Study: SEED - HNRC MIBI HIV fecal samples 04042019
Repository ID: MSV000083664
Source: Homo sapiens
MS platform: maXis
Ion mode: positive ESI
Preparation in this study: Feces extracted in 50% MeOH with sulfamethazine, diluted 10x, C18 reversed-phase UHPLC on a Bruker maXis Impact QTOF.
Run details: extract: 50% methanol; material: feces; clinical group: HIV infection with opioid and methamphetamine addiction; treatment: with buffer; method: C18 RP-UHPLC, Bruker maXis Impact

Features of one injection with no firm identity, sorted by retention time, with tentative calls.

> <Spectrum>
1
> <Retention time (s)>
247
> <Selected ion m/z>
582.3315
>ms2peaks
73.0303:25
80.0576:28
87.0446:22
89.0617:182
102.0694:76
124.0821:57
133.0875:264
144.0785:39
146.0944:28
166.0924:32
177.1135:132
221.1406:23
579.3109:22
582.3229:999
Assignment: By mass alone: 87.0446 C4H7O2+.

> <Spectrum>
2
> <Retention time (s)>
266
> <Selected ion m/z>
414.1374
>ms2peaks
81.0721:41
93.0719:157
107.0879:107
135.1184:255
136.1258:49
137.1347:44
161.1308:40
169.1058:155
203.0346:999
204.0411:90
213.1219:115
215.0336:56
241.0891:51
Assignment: By mass alone: 135.1184 C10H15+, 93.0719 C7H9+.

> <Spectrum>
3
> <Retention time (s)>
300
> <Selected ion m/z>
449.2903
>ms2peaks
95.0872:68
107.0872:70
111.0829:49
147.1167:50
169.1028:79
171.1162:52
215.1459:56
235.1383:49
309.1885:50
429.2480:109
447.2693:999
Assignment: By mass alone: 169.1028 C13H13+, 107.0872 C8H11+, 95.0872 C7H11+.

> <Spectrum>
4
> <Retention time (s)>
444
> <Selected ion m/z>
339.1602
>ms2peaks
91.0556:25
93.0719:18
95.0892:28
131.0498:54 <C9H7O+>
147.0443:110 <C9H7O2+ loss of C12H16O2>
159.0449:39
175.0408:19
203.0350:999 <C11H7O4+ (*Oc1c2ccoc2cc2oc(=O)ccc12)>
204.0368:107
268.3002:84
337.2651:26
Assignment: Likely Bergamottin, CC(C)=CCCC(C)=CCOc1c2ccoc2cc2oc(=O)ccc12 (C21H22O4, [M+H]+). Estimated probability 0.72.
Chance of each structure for C21H22O4 [M+H]+: Bergamottin, CC(C)=CCCC(C)=CCOc1c2ccoc2cc2oc(=O)ccc12: 72% | something else: 28%

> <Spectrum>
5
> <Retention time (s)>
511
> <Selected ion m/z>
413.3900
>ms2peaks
95.0870:282 <C7H11+>
109.1026:201 <C8H13+>
123.1166:164
151.0765:493
160.1151:200
188.1447:168 <C13H18N+>
202.1607:188 <C14H20N+>
228.1785:252
230.1918:174 <C16H24N+ loss of C12H25N>
242.1933:255 <C17H24N+ loss of C11H25N>
256.2069:238 <C18H26N+ loss of C10H23N>
284.2389:203 <C20H30N+ loss of C8H19N>
396.3635:999 <C28H46N+ loss of NH3>
397.3647:335
Assignment: Tentative composition C28H49N2+. Estimated probability 0.69.

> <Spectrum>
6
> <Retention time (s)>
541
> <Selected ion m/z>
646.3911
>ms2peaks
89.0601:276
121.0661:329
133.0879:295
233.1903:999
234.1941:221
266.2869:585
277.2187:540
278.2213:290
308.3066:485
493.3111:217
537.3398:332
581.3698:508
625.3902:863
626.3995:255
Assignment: By mass alone: 133.0879 C6H13O3+, 89.0601 C4H9O2+. Possible markers: 133.0879 (polyethylene glycol unit), 89.0601 (polyethylene glycol unit).

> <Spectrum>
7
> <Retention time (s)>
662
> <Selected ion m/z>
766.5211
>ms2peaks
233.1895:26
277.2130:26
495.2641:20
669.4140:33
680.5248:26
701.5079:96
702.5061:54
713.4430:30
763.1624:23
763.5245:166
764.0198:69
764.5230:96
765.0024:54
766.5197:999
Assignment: Precursor loses CH2O2 + H2O to 702.5061, C3H2O3 to 680.5248.

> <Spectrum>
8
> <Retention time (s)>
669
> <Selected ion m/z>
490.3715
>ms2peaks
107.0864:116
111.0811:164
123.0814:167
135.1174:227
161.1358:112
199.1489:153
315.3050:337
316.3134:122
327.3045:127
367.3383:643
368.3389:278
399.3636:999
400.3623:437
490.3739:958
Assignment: By mass alone: 107.0864 C8H11+.
